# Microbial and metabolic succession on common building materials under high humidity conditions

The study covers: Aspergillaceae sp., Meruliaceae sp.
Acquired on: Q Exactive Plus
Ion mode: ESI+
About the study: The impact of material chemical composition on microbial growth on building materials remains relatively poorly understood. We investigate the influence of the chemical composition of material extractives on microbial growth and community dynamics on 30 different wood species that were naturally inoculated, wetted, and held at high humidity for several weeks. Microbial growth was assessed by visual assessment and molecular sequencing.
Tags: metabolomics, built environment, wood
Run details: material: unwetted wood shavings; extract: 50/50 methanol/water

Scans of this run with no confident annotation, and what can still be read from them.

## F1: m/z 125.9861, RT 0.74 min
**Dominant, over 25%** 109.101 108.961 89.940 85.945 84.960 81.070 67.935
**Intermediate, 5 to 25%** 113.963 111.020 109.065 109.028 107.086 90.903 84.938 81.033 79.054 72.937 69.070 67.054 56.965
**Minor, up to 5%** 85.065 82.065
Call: No confident formula. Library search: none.

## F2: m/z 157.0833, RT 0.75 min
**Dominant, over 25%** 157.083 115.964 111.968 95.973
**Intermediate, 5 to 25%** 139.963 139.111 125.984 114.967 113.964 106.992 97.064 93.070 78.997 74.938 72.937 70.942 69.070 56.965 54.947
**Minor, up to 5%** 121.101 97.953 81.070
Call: Ion formula C6H14NaO3+; adduct and structure open. Another ion of the same compound would help confirm this. Some main peaks are unassigned, so the spectrum may be mixed.

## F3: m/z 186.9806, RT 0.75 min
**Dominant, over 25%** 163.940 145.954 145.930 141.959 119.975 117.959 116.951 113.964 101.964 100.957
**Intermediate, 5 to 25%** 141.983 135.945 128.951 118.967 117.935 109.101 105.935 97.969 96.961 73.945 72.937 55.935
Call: Likely inorganic or metal-containing ion.

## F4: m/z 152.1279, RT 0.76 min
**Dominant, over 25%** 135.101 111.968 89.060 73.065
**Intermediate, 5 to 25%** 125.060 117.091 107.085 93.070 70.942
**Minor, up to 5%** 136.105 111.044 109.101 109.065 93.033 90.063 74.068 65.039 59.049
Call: [M+NH4]+ of C6H14O3; a weak lead is 2-(2-Ethoxyethoxy)ethanol, CCOCCOCCO or something close to it. Likely class: Organooxygen compounds.
Possible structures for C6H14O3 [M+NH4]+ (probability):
  2-(2-Ethoxyethoxy)ethanol, CCOCCOCCO: 0.39
  other: 0.61
Peaks:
  59.049 = C3H7O+ (loss of C3H11NO2)
  73.065 = C4H9O+ (loss of C2H9NO2)
  89.060 = C4H9O2+ (loss of C2H9NO)
  117.091 = C6H13O2+ (loss of H2O + NH3)
  135.101 = C6H15O3+ (loss of NH3)

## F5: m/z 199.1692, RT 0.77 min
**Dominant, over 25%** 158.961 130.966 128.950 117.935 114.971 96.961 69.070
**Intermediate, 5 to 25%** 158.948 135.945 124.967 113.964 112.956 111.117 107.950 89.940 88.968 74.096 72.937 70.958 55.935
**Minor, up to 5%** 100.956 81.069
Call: Tentative composition C12H23O2+. Some main peaks are unassigned, so the spectrum may be mixed.

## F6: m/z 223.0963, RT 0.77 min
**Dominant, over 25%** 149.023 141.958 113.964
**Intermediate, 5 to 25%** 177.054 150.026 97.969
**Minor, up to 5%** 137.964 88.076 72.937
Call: [M+H]+ of C12H14O4; probably Diethyl phthalate, CCOC(=O)c1ccccc1C(=O)OCC or a near isomer. Likely class: Benzene and substituted derivatives.
Possible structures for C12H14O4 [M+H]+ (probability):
  Diethyl phthalate, CCOC(=O)c1ccccc1C(=O)OCC: 0.48
  other: 0.52
Peaks:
  149.023 = C8H5O3+ (loss of C4H10O)
  177.054 = C10H9O3+ (loss of C2H6O)

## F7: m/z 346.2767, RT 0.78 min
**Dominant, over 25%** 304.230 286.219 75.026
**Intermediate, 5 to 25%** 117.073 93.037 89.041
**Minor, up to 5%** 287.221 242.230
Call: Neutral losses: C3H6 to 304.230. Tentative formulas, best first: C19H40NO2S+ 0.60. The first would be C19H39NO2S as [M+H]+. Under C19H40NO2S+: fragments: 304.230 C16H34NO2S+, 286.219 C16H32NOS+, 117.073 C6H13S+, 93.037 C3H9OS+, 89.041 C4H9S+, 75.026 C3H7S+. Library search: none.

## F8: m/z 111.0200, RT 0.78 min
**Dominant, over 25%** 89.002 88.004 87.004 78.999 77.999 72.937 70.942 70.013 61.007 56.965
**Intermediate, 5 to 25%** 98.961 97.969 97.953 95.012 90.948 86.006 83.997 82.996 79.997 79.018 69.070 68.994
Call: No confident formula. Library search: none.

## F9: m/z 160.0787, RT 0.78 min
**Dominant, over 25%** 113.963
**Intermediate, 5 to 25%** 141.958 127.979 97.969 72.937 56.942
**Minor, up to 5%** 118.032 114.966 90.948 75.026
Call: Likely inorganic or metal-containing ion. A better scan would help confirm this.

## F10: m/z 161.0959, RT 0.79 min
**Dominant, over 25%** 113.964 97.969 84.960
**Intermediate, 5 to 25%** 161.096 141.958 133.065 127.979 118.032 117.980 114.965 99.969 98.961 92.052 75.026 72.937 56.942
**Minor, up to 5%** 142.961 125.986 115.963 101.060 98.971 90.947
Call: Likely inorganic or metal-containing ion. Possibly formed in the source.

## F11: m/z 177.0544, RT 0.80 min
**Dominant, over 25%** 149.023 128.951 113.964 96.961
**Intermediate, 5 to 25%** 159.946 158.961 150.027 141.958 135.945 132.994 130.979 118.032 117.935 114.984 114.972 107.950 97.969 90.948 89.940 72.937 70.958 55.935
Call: [M+H-H2O]+ of C10H10O4; probably Monoethyl phthalate, CCOC(=O)c1ccccc1C(=O)O or a near isomer. Some main peaks are unassigned, so the spectrum may be mixed.

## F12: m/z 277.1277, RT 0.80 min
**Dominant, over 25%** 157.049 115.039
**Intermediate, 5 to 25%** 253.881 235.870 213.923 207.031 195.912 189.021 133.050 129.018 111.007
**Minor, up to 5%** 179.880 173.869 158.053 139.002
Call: [M+H]+ of C12H20O7; probably Triethyl citrate, CCOC(=O)CC(O)(CC(=O)OCC)C(=O)OCC or a near isomer. Likely class: Carboxylic acids and derivatives.
Possible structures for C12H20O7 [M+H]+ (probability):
  Triethyl citrate, CCOC(=O)CC(O)(CC(=O)OCC)C(=O)OCC: 0.37
  triethyl 1-hydroxypropane-1,2,3-tricarboxylate, CCOC(=O)CC(C(=O)OCC)C(O)C(=O)OCC: 0.03
  2,5-diethoxy-3-ethoxycarbonyl-5-oxopentanoic acid, CCOC(=O)CC(C(=O)OCC)C(OCC)C(=O)O: 0.03
  other: 0.57
Peaks:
  111.007 = C5H3O3+
  115.039 = C5H7O3+
  129.018 = C5H5O4+
  133.050 = C5H9O4+
  157.049 = C7H9O4+

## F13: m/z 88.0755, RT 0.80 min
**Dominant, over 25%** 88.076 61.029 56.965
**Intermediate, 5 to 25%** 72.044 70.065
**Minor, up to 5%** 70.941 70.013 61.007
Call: C4H10NO+; most likely C4H9NO as [M+H]+. No structure assigned.

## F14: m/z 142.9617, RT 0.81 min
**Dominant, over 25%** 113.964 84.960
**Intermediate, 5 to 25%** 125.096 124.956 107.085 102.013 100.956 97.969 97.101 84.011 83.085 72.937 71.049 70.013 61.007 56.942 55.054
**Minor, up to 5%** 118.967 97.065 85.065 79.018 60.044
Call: No confident formula. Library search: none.

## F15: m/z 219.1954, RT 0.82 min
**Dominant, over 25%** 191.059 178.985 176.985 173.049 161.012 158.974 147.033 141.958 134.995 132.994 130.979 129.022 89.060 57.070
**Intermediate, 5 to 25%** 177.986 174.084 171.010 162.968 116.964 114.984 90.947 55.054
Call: C12H27O3+; most likely C12H26O3 as [M+H]+. No structure assigned. Some main peaks are unassigned, so the spectrum may be mixed.

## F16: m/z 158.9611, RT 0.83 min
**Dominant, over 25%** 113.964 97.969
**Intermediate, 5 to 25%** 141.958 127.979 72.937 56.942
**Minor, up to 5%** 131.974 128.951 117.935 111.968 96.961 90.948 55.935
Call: Likely inorganic or metal-containing ion.

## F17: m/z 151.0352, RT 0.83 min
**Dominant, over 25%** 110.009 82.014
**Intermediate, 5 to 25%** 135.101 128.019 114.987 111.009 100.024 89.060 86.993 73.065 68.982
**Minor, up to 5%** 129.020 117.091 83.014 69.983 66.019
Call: No confident formula. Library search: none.

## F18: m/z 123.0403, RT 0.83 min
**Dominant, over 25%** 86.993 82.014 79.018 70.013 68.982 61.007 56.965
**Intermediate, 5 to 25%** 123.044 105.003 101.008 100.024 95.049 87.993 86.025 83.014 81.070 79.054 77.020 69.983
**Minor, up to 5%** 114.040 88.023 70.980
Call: No confident formula. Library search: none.

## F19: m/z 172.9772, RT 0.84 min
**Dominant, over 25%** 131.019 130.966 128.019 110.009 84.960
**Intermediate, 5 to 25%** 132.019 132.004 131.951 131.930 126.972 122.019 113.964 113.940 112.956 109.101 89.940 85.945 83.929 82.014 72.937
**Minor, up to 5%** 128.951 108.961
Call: Likely inorganic or metal-containing ion. A better scan would help confirm this.

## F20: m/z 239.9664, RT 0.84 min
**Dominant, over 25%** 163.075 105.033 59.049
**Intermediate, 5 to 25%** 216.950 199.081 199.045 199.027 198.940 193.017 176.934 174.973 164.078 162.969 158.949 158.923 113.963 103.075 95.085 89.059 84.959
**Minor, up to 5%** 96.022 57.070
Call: Likely inorganic or metal-containing ion. A better scan would help confirm this.

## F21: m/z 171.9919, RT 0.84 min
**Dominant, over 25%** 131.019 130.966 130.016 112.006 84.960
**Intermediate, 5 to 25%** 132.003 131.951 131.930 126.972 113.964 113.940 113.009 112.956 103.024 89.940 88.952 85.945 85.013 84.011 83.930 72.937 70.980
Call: Likely inorganic or metal-containing ion.

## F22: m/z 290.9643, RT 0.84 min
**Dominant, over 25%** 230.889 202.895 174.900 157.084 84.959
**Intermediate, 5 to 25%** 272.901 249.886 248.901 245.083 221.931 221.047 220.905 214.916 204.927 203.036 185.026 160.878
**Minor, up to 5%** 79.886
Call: Likely inorganic or metal-containing ion.
